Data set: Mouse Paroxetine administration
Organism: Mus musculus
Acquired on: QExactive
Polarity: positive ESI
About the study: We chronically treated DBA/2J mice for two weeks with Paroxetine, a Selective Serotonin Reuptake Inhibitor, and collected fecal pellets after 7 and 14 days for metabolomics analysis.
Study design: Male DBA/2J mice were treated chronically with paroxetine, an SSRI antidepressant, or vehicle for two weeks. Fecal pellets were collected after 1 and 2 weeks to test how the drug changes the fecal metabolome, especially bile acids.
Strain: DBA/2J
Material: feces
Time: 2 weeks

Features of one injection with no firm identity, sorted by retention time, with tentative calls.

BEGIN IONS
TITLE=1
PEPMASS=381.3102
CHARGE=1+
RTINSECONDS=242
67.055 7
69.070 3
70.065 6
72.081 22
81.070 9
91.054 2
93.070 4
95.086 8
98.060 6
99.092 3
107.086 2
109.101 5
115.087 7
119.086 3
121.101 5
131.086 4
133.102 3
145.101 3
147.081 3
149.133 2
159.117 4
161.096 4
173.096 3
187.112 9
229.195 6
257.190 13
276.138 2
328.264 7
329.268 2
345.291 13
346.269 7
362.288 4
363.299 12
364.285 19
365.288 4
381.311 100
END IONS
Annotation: Likely formula C22H40N2O3 ([M+H]+, ion C22H41N2O3+). This scan alone may not settle the call.
Fragment ions: 67.055: C5H7+; 69.070: C5H9+; 70.065: C4H8N+; 72.081: C4H10N+; 81.070: C6H9+; 91.054: C7H7+; 93.070: C7H9+; 95.086: C7H11+; 98.060: C5H8NO+; 99.092: C5H11N2+; 107.086: C8H11+; 109.101: C8H13+; 115.087: C5H11N2O+; 119.086: C9H11+; 121.101: C9H13+; 131.086: C10H11+; 133.102: C10H13+; 145.101: C11H13+; 147.081: C10H11O+; 149.133: C11H17+; 159.117: C12H15+; 161.096: C11H13O+; 173.096: C12H13O+; 187.112: C13H15O+; 328.264: C22H34NO+; 345.291: C22H37N2O+; 363.299: C22H39N2O2+; 364.285: C22H38NO3+; 381.311: precursor

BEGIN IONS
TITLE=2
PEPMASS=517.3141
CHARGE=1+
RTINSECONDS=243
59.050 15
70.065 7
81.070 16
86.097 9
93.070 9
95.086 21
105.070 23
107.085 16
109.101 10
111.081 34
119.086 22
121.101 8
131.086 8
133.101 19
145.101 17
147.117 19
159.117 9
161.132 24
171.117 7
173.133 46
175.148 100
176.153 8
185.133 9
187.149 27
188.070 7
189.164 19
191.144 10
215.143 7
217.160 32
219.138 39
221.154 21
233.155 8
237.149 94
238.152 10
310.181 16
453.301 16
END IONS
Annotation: Likely formula C30H44O7 ([M+H]+, ion C30H45O7+). This scan alone may not settle the call.
Fragment ions: 59.050: C3H7O+; 81.070: C6H9+; 93.070: C7H9+; 95.086: C7H11+; 105.070: C8H9+; 107.085: C8H11+; 109.101: C8H13+; 111.081: C7H11O+; 119.086: C9H11+; 121.101: C9H13+; 131.086: C10H11+; 133.101: C10H13+; 145.101: C11H13+; 147.117: C11H15+; 159.117: C12H15+; 161.132: C12H17+; 171.117: C13H15+; 173.133: C13H17+; 175.148: C13H19+; 185.133: C14H17+; 187.149: C14H19+; 189.164: C14H21+; 191.144: C13H19O+; 215.143: C15H19O+; 217.160: C15H21O+; 219.138: C14H19O2+; 221.154: C14H21O2+; 233.155: C15H21O2+; 237.149: C14H21O3+; 453.301: C29H41O4+

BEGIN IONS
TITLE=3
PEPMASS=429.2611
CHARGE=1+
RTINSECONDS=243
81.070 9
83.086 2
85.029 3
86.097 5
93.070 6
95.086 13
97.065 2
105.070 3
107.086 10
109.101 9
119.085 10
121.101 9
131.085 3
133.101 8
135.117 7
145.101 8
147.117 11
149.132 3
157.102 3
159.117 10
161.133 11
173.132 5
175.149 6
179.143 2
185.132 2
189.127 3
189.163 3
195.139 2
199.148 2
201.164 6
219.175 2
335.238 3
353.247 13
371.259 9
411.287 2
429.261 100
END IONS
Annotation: Small ions: 173.132 C13H17+, 161.133 C12H17+, 159.117 C12H15+, 157.102 C12H13+, 149.132 C11H17+, 147.117 C11H15+, 145.101 C11H13+, 135.117 C10H15+, 133.101 C10H13+, 131.085 C10H11+, 121.101 C9H13+, 119.085 C9H11+, 109.101 C8H13+, 107.086 C8H11+, 105.070 C8H9+, 95.086 C7H11+, 93.070 C7H9+, 86.097 C5H12N+, 85.029 C4H5O2+, 83.086 C6H11+, 81.070 C6H9+. No confident formula. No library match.

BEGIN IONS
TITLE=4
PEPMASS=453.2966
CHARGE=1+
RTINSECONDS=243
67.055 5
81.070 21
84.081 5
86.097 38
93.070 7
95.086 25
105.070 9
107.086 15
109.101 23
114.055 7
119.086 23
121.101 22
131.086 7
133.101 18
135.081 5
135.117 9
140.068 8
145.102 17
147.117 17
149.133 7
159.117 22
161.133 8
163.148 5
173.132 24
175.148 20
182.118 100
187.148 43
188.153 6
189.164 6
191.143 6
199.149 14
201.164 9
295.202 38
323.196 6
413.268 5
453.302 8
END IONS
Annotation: Small ions: 173.132 C13H17+, 163.148 C12H19+, 161.133 C12H17+, 159.117 C12H15+, 149.133 C11H17+, 147.117 C11H15+, 145.102 C11H13+, 135.117 C10H15+, 133.101 C10H13+, 131.086 C10H11+, 121.101 C9H13+, 119.086 C9H11+, 114.055 C5H8NO2+, 109.101 C8H13+, 107.086 C8H11+, 105.070 C8H9+, 95.086 C7H11+, 93.070 C7H9+, 86.097 C5H12N+, 84.081 C5H10N+, 81.070 C6H9+, 67.055 C5H7+. Candidate ion formulas, none certain: C24H41N2O6+ (100% of fragment height). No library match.

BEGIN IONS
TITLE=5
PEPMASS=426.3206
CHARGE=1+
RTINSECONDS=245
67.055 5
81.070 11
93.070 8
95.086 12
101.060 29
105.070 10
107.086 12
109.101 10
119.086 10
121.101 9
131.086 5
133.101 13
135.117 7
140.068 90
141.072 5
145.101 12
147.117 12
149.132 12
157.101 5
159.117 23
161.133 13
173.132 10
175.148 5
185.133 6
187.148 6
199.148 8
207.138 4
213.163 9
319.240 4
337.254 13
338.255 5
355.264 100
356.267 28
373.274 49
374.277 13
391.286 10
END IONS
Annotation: Likely formula C24H40O5 ([M+NH4]+, ion C24H44NO5+). Class: Steroids and steroid derivatives. This scan alone may not settle the call.
Fragment ions: 67.055: C5H7+; 81.070: C6H9+; 93.070: C7H9+; 95.086: C7H11+; 101.060: C5H9O2+; 105.070: C8H9+; 107.086: C8H11+; 109.101: C8H13+; 119.086: C9H11+; 121.101: C9H13+; 131.086: C10H11+; 133.101: C10H13+; 135.117: C10H15+; 145.101: C11H13+; 147.117: C11H15+; 149.132: C11H17+; 157.101: C12H13+; 159.117: C12H15+; 161.133: C12H17+; 173.132: C13H17+; 175.148: C13H19+; 185.133: C14H17+; 187.148: C14H19+; 199.148: C15H19+; 207.138: C13H19O2+; 213.163: C16H21+; 337.254: C24H33O+; 355.264: C24H35O2+; 373.274: C24H37O3+; 391.286: C24H39O4+

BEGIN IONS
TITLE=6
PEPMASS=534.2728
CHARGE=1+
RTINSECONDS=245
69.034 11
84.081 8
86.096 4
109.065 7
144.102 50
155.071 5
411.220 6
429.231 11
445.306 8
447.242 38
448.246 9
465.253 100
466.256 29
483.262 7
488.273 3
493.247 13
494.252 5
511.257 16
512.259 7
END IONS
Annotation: Small ions: 84.081 C5H10N+, 69.034 C4H5O+. Candidate ion formulas, none certain: C25H44NO9S+ (88% of fragment height). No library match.

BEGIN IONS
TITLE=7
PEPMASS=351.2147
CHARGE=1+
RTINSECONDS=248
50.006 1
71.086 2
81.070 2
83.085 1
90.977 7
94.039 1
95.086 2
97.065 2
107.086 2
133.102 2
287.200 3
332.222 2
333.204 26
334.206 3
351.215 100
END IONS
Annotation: Ion formula probably C18H32NaO5+.
Fragment ions: 71.086: C5H11+; 81.070: C6H9+; 83.085: C6H11+; 95.086: C7H11+; 97.065: C6H9O+; 107.086: C8H11+; 133.102: C10H13+; 287.200: C17H28NaO2+; 333.204: C18H30NaO4+; 351.215: precursor

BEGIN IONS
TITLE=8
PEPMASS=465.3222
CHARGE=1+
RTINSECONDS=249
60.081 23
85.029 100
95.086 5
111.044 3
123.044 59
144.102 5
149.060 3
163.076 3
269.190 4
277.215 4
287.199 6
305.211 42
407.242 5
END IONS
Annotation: Ion formula probably C27H45O6+.
Structure candidates for C27H44O6 [M+H]+, most likely first: 0.11 atroviolacegenin, CC1C2C(CC3C4CC(O)C5CC(O)C(O)CC5(C)C4CCC32C)OC12CCC(CO)CO2; 0.89 something else
Fragment ions: 85.029: C4H5O2+; 95.086: C7H11+; 123.044: C7H7O2+; 305.211: C19H29O3+; 407.242: C23H35O6+
